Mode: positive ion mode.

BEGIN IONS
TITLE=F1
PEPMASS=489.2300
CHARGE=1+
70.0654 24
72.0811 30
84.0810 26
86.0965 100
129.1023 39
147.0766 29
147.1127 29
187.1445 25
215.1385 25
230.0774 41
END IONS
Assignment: Best ion formula, uncertain: C19H33N6O9+. Another ion of the same compound would help confirm this. RT 25 s.
Assigned peaks: 230.0774 C8H12N3O5+; 215.1385 C10H19N2O3+; 187.1445 C9H19N2O2+; 147.1127 C6H15N2O2+; 147.0766 C5H11N2O3+; 129.1023 C6H13N2O+; 86.0965 C5H12N+; 84.0810 C5H10N+; 72.0811 C4H10N+; 70.0654 C4H8N+

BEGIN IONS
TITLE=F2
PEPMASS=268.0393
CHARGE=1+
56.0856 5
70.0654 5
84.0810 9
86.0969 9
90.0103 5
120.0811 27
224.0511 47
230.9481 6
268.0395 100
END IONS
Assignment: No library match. Formula: undetermined. Losses from the precursor: CO2 to 224.0511. By mass alone: 120.0811 C8H10N+, 70.0654 C4H8N+. Possible markers: 120.0811 (phenylalanine immonium). RT 97 s.

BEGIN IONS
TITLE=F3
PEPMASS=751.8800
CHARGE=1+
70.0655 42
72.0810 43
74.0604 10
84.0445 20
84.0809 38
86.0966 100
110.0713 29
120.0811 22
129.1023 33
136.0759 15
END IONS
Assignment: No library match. Formula: undetermined. By mass alone: 136.0759 C8H10NO+, 129.1023 C6H13N2O+, 120.0811 C8H10N+, 110.0713 C5H8N3+, 86.0966 C5H12N+, 84.0809 C5H10N+, 84.0445 C4H6NO+, 74.0604 C3H8NO+, 72.0810 C4H10N+, 70.0655 C4H8N+. Possible markers: 136.0759 (tyrosine immonium), 120.0811 (phenylalanine immonium), 110.0713 (histidine immonium). RT 255 s.

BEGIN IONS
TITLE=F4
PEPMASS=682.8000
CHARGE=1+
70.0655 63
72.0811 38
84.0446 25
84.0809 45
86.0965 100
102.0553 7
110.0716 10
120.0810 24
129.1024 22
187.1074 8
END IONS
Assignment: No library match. Formula: undetermined. By mass alone: 129.1024 C6H13N2O+, 120.0810 C8H10N+, 110.0716 C5H8N3+, 102.0553 C4H8NO2+, 86.0965 C5H12N+, 84.0809 C5H10N+, 84.0446 C4H6NO+, 72.0811 C4H10N+, 70.0655 C4H8N+. Possible markers: 120.0810 (phenylalanine immonium), 86.0965 (leucine or isoleucine immonium), 84.0809 (lysine or pipecolate immonium). RT 265 s.

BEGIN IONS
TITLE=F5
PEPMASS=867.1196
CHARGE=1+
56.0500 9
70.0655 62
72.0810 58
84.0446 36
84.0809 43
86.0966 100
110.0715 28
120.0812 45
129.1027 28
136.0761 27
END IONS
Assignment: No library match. Formula: undetermined. By mass alone: 136.0761 C8H10NO+, 129.1027 C6H13N2O+, 120.0812 C8H10N+, 110.0715 C5H8N3+, 86.0966 C5H12N+, 84.0809 C5H10N+, 84.0446 C4H6NO+, 72.0810 C4H10N+, 70.0655 C4H8N+, 56.0500 C3H6N+. Possible markers: 136.0761 (tyrosine immonium), 120.0812 (phenylalanine immonium), 110.0715 (histidine immonium). RT 300 s.

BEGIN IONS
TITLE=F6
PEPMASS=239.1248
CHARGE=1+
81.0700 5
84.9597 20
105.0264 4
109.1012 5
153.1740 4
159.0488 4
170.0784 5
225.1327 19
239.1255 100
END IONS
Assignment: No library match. Formula: undetermined. By mass alone: 109.1012 C8H13+, 81.0700 C6H9+. RT 309 s.

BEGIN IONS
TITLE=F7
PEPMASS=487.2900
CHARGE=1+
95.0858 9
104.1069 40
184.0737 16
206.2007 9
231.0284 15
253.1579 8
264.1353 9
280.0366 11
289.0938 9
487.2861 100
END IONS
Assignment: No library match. Formula: undetermined. By mass alone: 104.1069 C5H14NO+, 95.0858 C7H11+. Possible markers: 104.1069 (choline). RT 363 s.

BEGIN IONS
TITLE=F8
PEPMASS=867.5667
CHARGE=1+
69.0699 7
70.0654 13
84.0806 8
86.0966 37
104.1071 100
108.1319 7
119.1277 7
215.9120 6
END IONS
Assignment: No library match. Formula: undetermined. By mass alone: 104.1071 C5H14NO+, 86.0966 C5H12N+, 84.0806 C5H10N+, 70.0654 C4H8N+, 69.0699 C5H9+. Possible markers: 104.1071 (choline), 86.0966 (leucine or isoleucine immonium). RT 383 s.

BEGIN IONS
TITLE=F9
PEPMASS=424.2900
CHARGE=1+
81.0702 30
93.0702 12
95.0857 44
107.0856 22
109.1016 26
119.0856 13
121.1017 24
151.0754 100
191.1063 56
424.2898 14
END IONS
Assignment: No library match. Candidate ion formulas, none certain: C20H42NO8+ 0.73. The first would be C20H38O8 as [M+NH4]+. If C20H42NO8+: fragments: 191.1063 C12H15O2+, 151.0754 C9H11O2+, 121.1017 C9H13+, 119.0856 C9H11+, 109.1016 C8H13+, 107.0856 C8H11+, 95.0857 C7H11+, 93.0702 C7H9+, 81.0702 C6H9+. RT 452 s.

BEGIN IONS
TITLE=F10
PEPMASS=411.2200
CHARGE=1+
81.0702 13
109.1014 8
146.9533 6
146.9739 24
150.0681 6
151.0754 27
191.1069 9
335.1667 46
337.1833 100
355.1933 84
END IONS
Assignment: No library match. Formula: undetermined. By mass alone: 109.1014 C8H13+, 81.0702 C6H9+. RT 546 s.

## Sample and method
Species: Mus musculus
MS platform: Q Exactive
Study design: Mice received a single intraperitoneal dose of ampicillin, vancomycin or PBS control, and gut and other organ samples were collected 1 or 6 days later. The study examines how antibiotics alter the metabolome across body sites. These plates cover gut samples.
Extract: methanol-water (1:1)
Method: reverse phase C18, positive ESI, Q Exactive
Dataset: ABX 3D Mouse Plates 1-16
Repository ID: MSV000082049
